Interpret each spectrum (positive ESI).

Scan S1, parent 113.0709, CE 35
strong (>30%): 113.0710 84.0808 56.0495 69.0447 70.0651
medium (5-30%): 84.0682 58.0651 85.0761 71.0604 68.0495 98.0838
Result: Ion formula C5H9N2O+; adduct and structure open. Estimated probability 1.00. The spectrum may be mixed. RT = 691 s.
Peak assignments: 56.0495 C3H6N+ (C2H3NO lost) | 58.0651 C3H8N+ (C2HNO lost) | 68.0495 C4H6N+ (CH3NO lost) | 69.0447 C3H5N2+ (C2H4O lost) | 70.0651 C4H8N+ (HNCO lost) | 71.0604 C3H7N2+ (C2H2O lost) | 85.0761 C4H9N2+ (CO lost) | 113.0710 precursor

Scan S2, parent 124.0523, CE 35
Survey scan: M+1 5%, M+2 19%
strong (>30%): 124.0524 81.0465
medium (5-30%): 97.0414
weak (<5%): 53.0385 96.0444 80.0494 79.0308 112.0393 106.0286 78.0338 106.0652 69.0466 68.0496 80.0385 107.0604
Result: Losses from the precursor: HCN to 97.0414, HNCO to 81.0465. Low-mass fragments fit 96.0444 C5H6NO+, 80.0494 C5H6N+, 53.0385 C4H5+. Formula candidates: C3H11NO2P+ 0.16. RT = 692 s

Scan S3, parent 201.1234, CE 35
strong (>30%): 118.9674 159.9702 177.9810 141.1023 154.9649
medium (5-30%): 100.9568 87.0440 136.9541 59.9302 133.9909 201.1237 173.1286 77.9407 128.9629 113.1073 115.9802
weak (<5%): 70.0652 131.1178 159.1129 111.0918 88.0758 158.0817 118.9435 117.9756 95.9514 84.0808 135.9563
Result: Best ion formula, uncertain: C9H17N2O3+. Much of the strong signal is not assigned to this ion. The spectrum may be mixed. RT = 696 s

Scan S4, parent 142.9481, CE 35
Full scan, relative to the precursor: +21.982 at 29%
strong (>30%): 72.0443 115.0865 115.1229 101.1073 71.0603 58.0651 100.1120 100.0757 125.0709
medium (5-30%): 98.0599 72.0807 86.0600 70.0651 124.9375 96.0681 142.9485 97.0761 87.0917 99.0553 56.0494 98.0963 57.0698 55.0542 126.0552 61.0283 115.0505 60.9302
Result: Losses from the precursor: H2O to 124.9375. RT = 699 s

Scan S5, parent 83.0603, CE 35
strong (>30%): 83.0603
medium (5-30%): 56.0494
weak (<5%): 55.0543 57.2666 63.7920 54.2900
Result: C4H7N2+; most likely C4H6N2 as [M+H]+. No structure assigned. RT = 699 s

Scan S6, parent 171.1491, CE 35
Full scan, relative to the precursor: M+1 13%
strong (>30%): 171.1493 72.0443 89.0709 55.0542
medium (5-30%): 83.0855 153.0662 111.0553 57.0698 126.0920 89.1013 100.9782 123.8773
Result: C9H19N2O+; most likely C9H18N2O as [M+H]+. No structure assigned. Estimated probability 0.87. RT = 703 s.
Peak assignments: 55.0542 C4H7+ (C5H12N2O lost) | 57.0698 C4H9+ (C5H10N2O lost) | 72.0443 C3H6NO+ (C6H13N lost) | 83.0855 C6H11+ (C3H8N2O lost) | 89.0709 C3H9N2O+ (C6H10 lost) | 126.0920 C7H12NO+ (C2H7N lost) | 171.1493 precursor
Chance of each structure for C9H18N2O [M+H]+: 3-Cyclohexyl-1,1-dimethylurea, CN(C)C(=O)NC1CCCCC1 (0.15) | none of these (0.85)

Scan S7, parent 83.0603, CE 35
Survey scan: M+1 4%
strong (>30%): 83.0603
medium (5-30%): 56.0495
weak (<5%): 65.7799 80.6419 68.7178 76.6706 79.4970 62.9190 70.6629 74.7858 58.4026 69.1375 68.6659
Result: Ion formula C4H7N2+; adduct and structure open. This scan alone may not settle the call. RT = 704 s

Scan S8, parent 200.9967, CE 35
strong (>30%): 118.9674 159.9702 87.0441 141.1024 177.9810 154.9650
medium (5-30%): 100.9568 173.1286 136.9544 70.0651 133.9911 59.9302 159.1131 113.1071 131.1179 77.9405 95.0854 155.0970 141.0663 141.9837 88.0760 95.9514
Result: Reads as inorganic or metal-containing ion. Estimated probability 0.80. The spectrum may be mixed. RT = 707 s

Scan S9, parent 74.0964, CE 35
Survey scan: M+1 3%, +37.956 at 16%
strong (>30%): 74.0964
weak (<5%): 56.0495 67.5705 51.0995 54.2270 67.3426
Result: Ion formula C4H12N+; adduct and structure open. This scan alone may not settle the call. RT = 712 s

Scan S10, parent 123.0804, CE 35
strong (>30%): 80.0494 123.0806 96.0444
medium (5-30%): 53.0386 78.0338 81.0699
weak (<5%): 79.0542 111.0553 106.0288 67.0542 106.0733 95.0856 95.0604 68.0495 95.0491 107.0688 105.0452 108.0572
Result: Best ion formula, uncertain: C8H11O+. This scan alone may not settle the call. The spectrum may be mixed. RT = 714 s

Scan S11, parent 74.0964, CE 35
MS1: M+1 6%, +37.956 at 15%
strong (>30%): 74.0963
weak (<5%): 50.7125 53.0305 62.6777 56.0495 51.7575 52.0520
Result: Ion formula C4H12N+; adduct and structure open. May be an in-source fragment. RT = 717 s

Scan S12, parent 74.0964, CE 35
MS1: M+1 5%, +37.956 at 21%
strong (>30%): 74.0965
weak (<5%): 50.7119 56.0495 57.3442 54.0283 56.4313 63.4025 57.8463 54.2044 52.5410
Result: Ion formula C4H12N+; adduct and structure open. This scan alone may not settle the call. RT = 721 s

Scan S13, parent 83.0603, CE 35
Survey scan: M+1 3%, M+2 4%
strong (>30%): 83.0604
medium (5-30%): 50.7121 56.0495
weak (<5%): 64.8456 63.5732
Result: Ion formula C4H7N2+; adduct and structure open. This scan alone may not settle the call. RT = 722 s

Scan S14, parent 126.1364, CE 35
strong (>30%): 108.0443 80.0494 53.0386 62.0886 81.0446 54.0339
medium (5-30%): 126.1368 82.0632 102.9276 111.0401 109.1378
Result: Not annotated. The spectrum may be mixed. RT = 724 s

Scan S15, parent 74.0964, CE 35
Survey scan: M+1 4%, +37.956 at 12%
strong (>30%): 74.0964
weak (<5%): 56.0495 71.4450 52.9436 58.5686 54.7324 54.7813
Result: Ion formula C4H12N+; adduct and structure open. This scan alone may not settle the call. RT = 726 s

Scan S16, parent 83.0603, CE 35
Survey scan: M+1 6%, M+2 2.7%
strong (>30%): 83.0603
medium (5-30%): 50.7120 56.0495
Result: Ion formula C4H7N2+; adduct and structure open. This scan alone may not settle the call. RT = 726 s

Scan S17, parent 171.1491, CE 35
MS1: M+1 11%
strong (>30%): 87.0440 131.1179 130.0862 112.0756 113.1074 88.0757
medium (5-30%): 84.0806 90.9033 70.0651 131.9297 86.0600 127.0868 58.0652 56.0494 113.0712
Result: Best ion formula, uncertain: C9H19N2O+. Estimated probability 0.70. RT = 730 s.
Peak assignments: 56.0494 C3H6N+ (C6H13NO lost) | 58.0652 C3H8N+ (C6H11NO lost) | 70.0651 C4H8N+ (C5H11NO lost) | 84.0806 C5H10N+ (C4H9NO lost) | 86.0600 C4H8NO+ (C5H11N lost) | 88.0757 C4H10NO+ (C5H9N lost) | 112.0756 C6H10NO+ (C3H9N lost) | 113.0712 C5H9N2O+ (C4H10 lost) | 113.1074 C6H13N2+ (C3H6O lost) | 127.0868 C6H11N2O+ (C3H8 lost) | 131.1179 C6H15N2O+ (C3H4 lost)
Chance of each structure for C9H20N2O2 [M+H-H2O]+: Propamocarb, CCCOC(=O)NCCCN(C)C (0.13) | none of these (0.87)

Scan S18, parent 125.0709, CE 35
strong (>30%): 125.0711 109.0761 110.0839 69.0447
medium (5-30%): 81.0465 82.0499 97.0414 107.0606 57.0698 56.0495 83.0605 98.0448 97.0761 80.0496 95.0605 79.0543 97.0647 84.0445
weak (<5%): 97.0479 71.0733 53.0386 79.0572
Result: C6H9N2O+; most likely C6H8N2O as [M+H]+. No structure assigned. The spectrum may be mixed. RT = 730 s

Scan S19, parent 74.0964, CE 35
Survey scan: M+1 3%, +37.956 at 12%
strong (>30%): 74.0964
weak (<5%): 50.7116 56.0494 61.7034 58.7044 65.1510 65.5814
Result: Ion formula C4H12N+; adduct and structure open. This scan alone may not settle the call. RT = 731 s

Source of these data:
Species: Homo sapiens
MS platform: Thermo Orbitrap Fusion Lumos Tribrid
Study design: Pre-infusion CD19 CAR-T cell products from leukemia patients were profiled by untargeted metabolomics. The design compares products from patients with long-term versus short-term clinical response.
Clinical group: leukemia
Method: HILIC positive mode
Material: pre-infusion CD19 CAR-T cells
Run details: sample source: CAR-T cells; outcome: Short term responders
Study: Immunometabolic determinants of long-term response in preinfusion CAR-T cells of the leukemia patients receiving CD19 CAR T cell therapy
